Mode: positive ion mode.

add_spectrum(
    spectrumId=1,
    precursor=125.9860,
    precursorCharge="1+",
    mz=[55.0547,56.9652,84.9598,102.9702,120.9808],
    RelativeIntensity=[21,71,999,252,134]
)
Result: Reads as calcium adduct ion (CaC3H4NO2+). (p = 0.65). RT 179 s.

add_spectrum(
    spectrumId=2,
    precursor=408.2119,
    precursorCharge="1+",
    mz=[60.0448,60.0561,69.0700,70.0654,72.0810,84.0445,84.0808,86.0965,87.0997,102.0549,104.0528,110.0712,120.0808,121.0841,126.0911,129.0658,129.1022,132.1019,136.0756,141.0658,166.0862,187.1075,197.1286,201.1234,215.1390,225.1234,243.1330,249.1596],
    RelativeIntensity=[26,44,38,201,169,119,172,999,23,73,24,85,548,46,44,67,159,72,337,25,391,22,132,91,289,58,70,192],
    ann=["","","","C4H8N+","C4H10N+","C4H6NO+","C5H10N+","C5H12N+","","C4H8NO2+","","C5H8N3+","C8H10N+","","C7H12NO+","C5H9N2O2+","C6H13N2O+","C6H14NO2+","C8H10NO+","","C9H12NO2+","","C10H17N2O2+","C9H17N2O3+","C10H19N2O3+","C11H17N2O3+","C11H19N2O4+","C14H21N2O2+"]
)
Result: Tentatively Glu-Ile-Phe, CCC(C)C(NC(=O)C(N)CCC(=O)O)C(=O)NC(Cc1ccccc1)C(=O)O or a related isomer (C20H29N3O6, [M+H]+). Likely class: Polypeptides. (p = 0.52). RT 179 s.
Possible structures for C20H29N3O6 [M+H]+ (probability): Glu-Ile-Phe, CCC(C)C(NC(=O)C(N)CCC(=O)O)C(=O)NC(Cc1ccccc1)C(=O)O: 0.14; Glu-Leu-Phe, CC(C)CC(NC(=O)C(N)CCC(=O)O)C(=O)NC(Cc1ccccc1)C(=O)O: 0.03; none of these: 0.83

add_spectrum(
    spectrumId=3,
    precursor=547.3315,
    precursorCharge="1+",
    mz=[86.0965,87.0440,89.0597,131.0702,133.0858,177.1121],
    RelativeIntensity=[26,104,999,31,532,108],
    ann=["","C4H7O2+","C4H9O2+","","C6H13O3+","C8H17O4+"]
)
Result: [M+H]+ of C24H50O13, probably dodecaethylene glycol, OCCOCCOCCOCCOCCOCCOCCOCCOCCOCCOCCOCCO. Likely class: Organooxygen compounds. (p = 0.84). RT 179 s.
Possible structures for C24H50O13 [M+H]+ (probability): dodecaethylene glycol, OCCOCCOCCOCCOCCOCCOCCOCCOCCOCCOCCOCCO: 0.84; none of these: 0.16

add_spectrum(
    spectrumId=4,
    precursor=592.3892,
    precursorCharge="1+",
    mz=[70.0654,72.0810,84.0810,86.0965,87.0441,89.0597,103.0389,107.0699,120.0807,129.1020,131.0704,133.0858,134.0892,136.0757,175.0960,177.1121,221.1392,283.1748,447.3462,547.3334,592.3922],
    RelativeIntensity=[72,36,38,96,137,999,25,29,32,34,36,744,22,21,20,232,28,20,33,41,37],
    ann=["","","","","C4H7O2+","C4H9O2+","","","","","","C6H13O3+","","","","C8H17O4+","","","","C24H51O13+","precursor"]
)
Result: C26H58NO13+; most likely C26H54O13 as [M+NH4]+. No structure assigned. Likely class: Organooxygen compounds. (p = 0.76). RT 179 s.
Possible structures for C26H54O13 [M+NH4]+ (probability): CCOCCOCCOCCOCCOCCOCCOCCOCCOCCOCCOCCOCCO: 0.43; OCCOCCOCCOCCOCCOCCCCOCCOCCOCCOCCOCCOCCO: 0.05; none of these: 0.52

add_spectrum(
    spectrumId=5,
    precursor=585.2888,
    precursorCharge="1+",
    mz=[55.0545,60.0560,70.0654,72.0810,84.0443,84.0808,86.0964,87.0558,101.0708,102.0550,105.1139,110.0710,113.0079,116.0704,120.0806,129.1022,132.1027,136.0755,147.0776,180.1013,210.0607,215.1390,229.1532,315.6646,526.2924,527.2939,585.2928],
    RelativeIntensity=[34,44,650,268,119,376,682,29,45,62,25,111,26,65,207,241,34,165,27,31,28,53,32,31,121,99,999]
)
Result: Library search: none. No confident formula. Low-mass fragments fit 129.1022 C6H13N2O+, 120.0806 C8H10N+, 116.0704 C5H10NO2+, 110.0710 C5H8N3+, 102.0550 C4H8NO2+, 101.0708 C4H9N2O+, 86.0964 C5H12N+, 84.0808 C5H10N+, 84.0443 C4H6NO+, 72.0810 C4H10N+, 70.0654 C4H8N+. Often a marker: 120.0806 (phenylalanine immonium), 110.0710 (histidine immonium), 86.0964 (leucine or isoleucine immonium); isomers are possible. RT 180 s.

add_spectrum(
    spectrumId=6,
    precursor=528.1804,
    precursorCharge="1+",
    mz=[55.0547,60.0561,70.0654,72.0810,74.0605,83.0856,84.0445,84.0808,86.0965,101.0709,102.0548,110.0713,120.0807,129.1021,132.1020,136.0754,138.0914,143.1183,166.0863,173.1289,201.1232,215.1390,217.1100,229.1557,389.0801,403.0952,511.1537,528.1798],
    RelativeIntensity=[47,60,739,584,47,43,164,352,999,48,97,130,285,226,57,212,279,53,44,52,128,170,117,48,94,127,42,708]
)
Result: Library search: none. Candidate ion formulas, none certain: C17H30N5O14+, score 0.15; C26H30N3O7S+, score 0.10. Low-mass fragments fit 143.1183 C7H15N2O+, 138.0914 C8H12NO+, 132.1020 C6H14NO2+, 120.0807 C8H10N+, 110.0713 C5H8N3+, 102.0548 C4H8NO2+, 86.0965 C5H12N+, 84.0808 C5H10N+, 84.0445 C4H6NO+, 72.0810 C4H10N+, 70.0654 C4H8N+. Often a marker: 120.0807 (phenylalanine immonium), 86.0965 (leucine or isoleucine immonium), 84.0808 (lysine or pipecolate immonium); isomers are possible. RT 180 s.

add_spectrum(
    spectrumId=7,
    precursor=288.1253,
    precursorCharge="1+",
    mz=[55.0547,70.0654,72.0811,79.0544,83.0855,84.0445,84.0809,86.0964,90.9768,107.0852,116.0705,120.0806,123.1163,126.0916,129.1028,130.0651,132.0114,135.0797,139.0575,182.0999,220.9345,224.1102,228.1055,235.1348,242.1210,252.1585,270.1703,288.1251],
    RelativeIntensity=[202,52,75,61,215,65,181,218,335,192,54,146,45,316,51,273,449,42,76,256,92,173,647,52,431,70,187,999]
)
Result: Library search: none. Candidate ion formulas, none certain: C13H22NO4S+, score 0.87. If right, neutral C13H21NO4S, [M+H]+. Under C13H22NO4S+: fragments: 242.1210 C12H20NO2S+, 228.1055 C11H18NO2S+, 224.1102 C12H18NOS+, 182.0999 C10H16NS+, 139.0575 C8H11S+, 135.0797 C9H11O+, 132.0114 C4H6NO2S+, 130.0651 C9H8N+, 126.0916 C7H12NO+, 123.1163 C9H15+, 120.0806 C8H10N+, 116.0705 C5H10NO2+, 107.0852 C8H11+, 86.0964 C5H12N+, 84.0809 C5H10N+, 84.0445 C4H6NO+, 83.0855 C6H11+, 79.0544 C6H7+, 72.0811 C4H10N+, 70.0654 C4H8N+, 55.0547 C4H7+. Neutral losses: CH2O2 to 242.1210, C2H4O2 to 228.1055, CH2O2 + H2O to 224.1102. RT 182 s.

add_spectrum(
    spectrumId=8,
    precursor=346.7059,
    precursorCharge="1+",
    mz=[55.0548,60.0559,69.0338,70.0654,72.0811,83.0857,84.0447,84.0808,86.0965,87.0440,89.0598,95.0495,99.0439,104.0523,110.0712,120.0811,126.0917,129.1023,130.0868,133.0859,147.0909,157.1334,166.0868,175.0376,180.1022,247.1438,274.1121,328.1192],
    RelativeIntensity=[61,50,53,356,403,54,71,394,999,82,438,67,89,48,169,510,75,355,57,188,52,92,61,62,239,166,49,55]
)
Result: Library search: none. No confident formula. Low-mass fragments fit 133.0859 C6H13O3+, 130.0868 C6H12NO2+, 129.1023 C6H13N2O+, 126.0917 C7H12NO+, 120.0811 C8H10N+, 110.0712 C5H8N3+, 95.0495 C6H7O+, 89.0598 C4H9O2+, 87.0440 C4H7O2+, 86.0965 C5H12N+, 84.0808 C5H10N+, 84.0447 C4H6NO+, 83.0857 C6H11+, 72.0811 C4H10N+, 70.0654 C4H8N+, 69.0338 C4H5O+, 55.0548 C4H7+. Often a marker: 133.0859 (polyethylene glycol unit), 120.0811 (phenylalanine immonium), 110.0712 (histidine immonium); isomers are possible. RT 183 s.

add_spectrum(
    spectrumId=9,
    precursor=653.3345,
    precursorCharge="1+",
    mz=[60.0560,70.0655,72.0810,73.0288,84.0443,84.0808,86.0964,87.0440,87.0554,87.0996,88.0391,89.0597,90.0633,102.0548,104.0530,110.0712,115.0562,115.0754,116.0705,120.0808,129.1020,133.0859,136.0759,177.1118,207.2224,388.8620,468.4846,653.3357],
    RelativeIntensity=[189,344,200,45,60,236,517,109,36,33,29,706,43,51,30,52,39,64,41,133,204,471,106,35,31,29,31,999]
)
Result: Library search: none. No confident formula. Low-mass fragments fit 136.0759 C8H10NO+, 133.0859 C6H13O3+, 120.0808 C8H10N+, 116.0705 C5H10NO2+, 115.0754 C6H11O2+, 110.0712 C5H8N3+, 102.0548 C4H8NO2+, 89.0597 C4H9O2+, 87.0554 C3H7N2O+, 87.0440 C4H7O2+, 86.0964 C5H12N+, 84.0808 C5H10N+, 84.0443 C4H6NO+, 73.0288 C3H5O2+, 72.0810 C4H10N+, 70.0655 C4H8N+. Often a marker: 133.0859 (polyethylene glycol unit), 120.0808 (phenylalanine immonium), 89.0597 (polyethylene glycol unit); isomers are possible. RT 183 s.

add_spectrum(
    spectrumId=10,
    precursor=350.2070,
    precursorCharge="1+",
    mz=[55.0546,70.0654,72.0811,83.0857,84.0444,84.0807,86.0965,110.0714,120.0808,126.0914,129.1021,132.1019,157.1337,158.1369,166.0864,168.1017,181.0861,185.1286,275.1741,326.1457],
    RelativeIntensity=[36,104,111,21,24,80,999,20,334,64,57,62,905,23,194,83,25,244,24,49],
    ann=["","C4H8N+","C4H10N+","","","C5H10N+","C5H12N+","","C8H10N+","C7H12NO+","C6H13N2O+","C6H14NO2+","C8H17N2O+","","C9H12NO2+","C9H14NO2+","","C9H17N2O2+","",""]
)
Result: C18H28N3O4+; most likely C18H27N3O4 as [M+H]+. No structure assigned. (p = 0.98). RT 183 s.
Possible structures for C18H27N3O4 [M+H]+ (probability): Ala-Ile-Phe, CCC(C)C(NC(=O)C(C)N)C(=O)NC(Cc1ccccc1)C(=O)O: 0.08; Leu-Ala-Phe, CC(C)CC(N)C(=O)NC(C)C(=O)NC(Cc1ccccc1)C(=O)O: 0.05; none of these: 0.87

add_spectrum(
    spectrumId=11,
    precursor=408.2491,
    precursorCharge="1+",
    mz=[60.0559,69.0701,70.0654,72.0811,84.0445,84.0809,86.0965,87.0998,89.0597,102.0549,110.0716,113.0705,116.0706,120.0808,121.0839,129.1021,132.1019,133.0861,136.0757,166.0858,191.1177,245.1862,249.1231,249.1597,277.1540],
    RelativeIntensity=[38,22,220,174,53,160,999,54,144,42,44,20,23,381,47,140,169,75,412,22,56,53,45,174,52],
    ann=["","","C4H8N+","C4H10N+","C4H6NO+","C5H10N+","C5H12N+","","","C4H8NO2+","C5H8N3+","","","C8H10N+","","C6H13N2O+","C6H14NO2+","","C8H10NO+","","C11H15N2O+","C12H25N2O3+","C13H17N2O3+","C14H21N2O2+","C15H21N2O3+"]
)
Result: Tentatively Tyr-Leu-Ile, CCC(C)C(NC(=O)C(CC(C)C)NC(=O)C(N)Cc1ccc(O)cc1)C(=O)O or a related isomer (C21H33N3O5, [M+H]+). (p = 0.52). RT 183 s.

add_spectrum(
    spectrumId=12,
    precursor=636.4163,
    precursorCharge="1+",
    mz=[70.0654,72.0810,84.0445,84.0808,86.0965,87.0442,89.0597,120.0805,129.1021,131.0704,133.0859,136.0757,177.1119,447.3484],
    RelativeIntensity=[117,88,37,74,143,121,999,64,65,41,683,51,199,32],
    ann=["","","","","","C4H7O2+","C4H9O2+","","","C6H11O3+","C6H13O3+","","C8H17O4+",""]
)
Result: Best ion formula, uncertain: C28H62NO14+. Likely class: Organooxygen compounds. (p = 0.60). RT 185 s.
Possible structures for C28H58O14 [M+NH4]+ (probability): OCCOCCOCCOCCOCCOCCOCCCCOCCOCCOCCOCCOCCOCCO (in silico): 0.10; CCOCCOCCOCCOCCOCCOCCOCCOCCOCCOCCOCCOCCOCCO: 0.04; none of these: 0.86

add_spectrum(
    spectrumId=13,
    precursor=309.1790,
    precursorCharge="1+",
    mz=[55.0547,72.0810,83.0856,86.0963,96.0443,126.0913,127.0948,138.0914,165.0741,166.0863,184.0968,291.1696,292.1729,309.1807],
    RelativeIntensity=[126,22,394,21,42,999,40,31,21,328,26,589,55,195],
    ann=["C4H7+","","C6H11+","","C5H6NO+","C7H12NO+","","","","C9H12NO2+","","C16H23N2O3+","","precursor"]
)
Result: Best ion formula, uncertain: C16H25N2O4+. A better scan would help confirm this. (p = 0.74). RT 188 s.

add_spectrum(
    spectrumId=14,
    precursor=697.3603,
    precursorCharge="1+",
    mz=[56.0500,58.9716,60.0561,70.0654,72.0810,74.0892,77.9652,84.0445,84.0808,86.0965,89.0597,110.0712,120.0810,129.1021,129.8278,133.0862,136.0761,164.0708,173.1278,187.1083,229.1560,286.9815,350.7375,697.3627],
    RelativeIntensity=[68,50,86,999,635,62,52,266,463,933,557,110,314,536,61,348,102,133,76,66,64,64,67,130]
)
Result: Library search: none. No confident formula. Low-mass fragments fit 136.0761 C8H10NO+, 133.0862 C6H13O3+, 120.0810 C8H10N+, 110.0712 C5H8N3+, 89.0597 C4H9O2+, 86.0965 C5H12N+, 84.0808 C5H10N+, 84.0445 C4H6NO+, 72.0810 C4H10N+, 70.0654 C4H8N+, 56.0500 C3H6N+. Often a marker: 133.0862 (polyethylene glycol unit), 120.0810 (phenylalanine immonium), 89.0597 (polyethylene glycol unit); isomers are possible. RT 188 s.

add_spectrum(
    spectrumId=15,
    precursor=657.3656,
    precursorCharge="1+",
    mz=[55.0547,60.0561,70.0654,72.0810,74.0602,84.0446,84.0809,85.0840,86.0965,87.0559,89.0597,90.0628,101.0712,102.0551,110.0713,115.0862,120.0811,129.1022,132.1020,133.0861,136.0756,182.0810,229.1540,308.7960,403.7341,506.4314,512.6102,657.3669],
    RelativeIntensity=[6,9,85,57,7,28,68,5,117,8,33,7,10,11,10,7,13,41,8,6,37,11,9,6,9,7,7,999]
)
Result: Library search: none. No confident formula. Low-mass fragments fit 136.0756 C8H10NO+, 133.0861 C6H13O3+, 132.1020 C6H14NO2+, 129.1022 C6H13N2O+, 120.0811 C8H10N+, 115.0862 C5H11N2O+, 102.0551 C4H8NO2+, 101.0712 C4H9N2O+, 89.0597 C4H9O2+, 87.0559 C3H7N2O+, 86.0965 C5H12N+, 84.0809 C5H10N+, 84.0446 C4H6NO+, 74.0602 C3H8NO+, 72.0810 C4H10N+, 70.0654 C4H8N+, 55.0547 C4H7+. Often a marker: 136.0756 (tyrosine immonium), 89.0597 (polyethylene glycol unit), 86.0965 (leucine or isoleucine immonium); isomers are possible. RT 189 s.

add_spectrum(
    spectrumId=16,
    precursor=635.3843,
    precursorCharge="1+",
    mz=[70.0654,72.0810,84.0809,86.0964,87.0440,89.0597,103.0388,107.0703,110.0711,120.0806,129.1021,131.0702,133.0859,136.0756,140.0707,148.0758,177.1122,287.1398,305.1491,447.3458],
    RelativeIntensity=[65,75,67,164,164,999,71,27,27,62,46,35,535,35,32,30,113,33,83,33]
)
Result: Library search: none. No confident formula. Low-mass fragments fit 133.0859 C6H13O3+, 120.0806 C8H10N+, 103.0388 C4H7O3+, 89.0597 C4H9O2+, 87.0440 C4H7O2+, 86.0964 C5H12N+, 84.0809 C5H10N+, 72.0810 C4H10N+, 70.0654 C4H8N+. Often a marker: 133.0859 (polyethylene glycol unit), 89.0597 (polyethylene glycol unit), 86.0964 (leucine or isoleucine immonium); isomers are possible. RT 189 s.

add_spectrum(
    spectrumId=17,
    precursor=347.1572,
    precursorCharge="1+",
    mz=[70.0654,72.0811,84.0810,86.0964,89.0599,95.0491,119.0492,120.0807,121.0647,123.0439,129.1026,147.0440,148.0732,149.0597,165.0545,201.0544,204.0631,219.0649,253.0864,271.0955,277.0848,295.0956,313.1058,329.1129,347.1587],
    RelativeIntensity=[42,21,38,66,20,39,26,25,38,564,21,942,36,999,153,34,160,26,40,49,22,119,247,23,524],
    ann=["C4H8N+","","","C5H12N+","","","","","","C7H7O2+","","C9H7O2+","","C9H9O2+","C9H9O3+","","C9H11NNaO3+","","","C14H16NaO4+","","","","","precursor"]
)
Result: Best ion formula, uncertain: C16H24N2NaO5+. Another ion of the same compound would help confirm this. (p = 0.66). RT 190 s.

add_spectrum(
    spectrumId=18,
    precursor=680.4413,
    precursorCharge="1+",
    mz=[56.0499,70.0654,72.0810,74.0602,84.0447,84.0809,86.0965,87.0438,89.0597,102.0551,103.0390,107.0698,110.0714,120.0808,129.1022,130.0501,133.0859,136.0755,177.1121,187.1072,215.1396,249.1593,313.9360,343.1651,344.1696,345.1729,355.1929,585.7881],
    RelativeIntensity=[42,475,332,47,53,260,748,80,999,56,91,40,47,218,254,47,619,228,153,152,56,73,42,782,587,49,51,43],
    ann=["","","","","","","","C4H7O2+","C4H9O2+","","C4H7O3+","","","","","","C6H13O3+","","C8H17O4+","","","","","","C16H26NO7+","","",""]
)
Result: Best ion formula, uncertain: C30H66NO15+. Likely class: Organooxygen compounds. A better scan would help confirm this. (p = 0.86). RT 190 s.

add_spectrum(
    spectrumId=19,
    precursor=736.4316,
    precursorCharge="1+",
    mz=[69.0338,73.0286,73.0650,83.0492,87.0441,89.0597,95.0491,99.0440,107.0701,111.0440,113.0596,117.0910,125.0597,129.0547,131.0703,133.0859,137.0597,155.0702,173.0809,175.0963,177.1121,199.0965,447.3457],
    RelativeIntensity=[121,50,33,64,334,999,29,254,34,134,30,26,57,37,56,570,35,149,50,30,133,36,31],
    ann=["C4H5O+","C3H5O2+","","C5H7O+","C4H7O2+","C4H9O2+","","C5H7O2+","","C6H7O2+","","","C7H9O2+","","C6H11O3+","C6H13O3+","","C8H11O3+","C8H13O4+","","C8H17O4+","",""]
)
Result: C32H66NO17+; most likely C32H62O17 as [M+NH4]+. No structure assigned. (p = 0.88). RT 191 s.
Possible structures for C32H62O17 [M+NH4]+ (probability): OCCOCCOCCOCCOCCOCCOCCOC1COC2C(OCCOCCOCCOCCOCCOCCO)COC12 (in silico): 0.12; none of these: 0.88

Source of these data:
Sample origin: Homo sapiens
Mass spectrometer: Q Exactive
Run details: material: stool; treatment: stored in buffer; method: C18 RP UHPLC positive, Q Exactive
Study: Neurogerm Core buffer-stored samples.
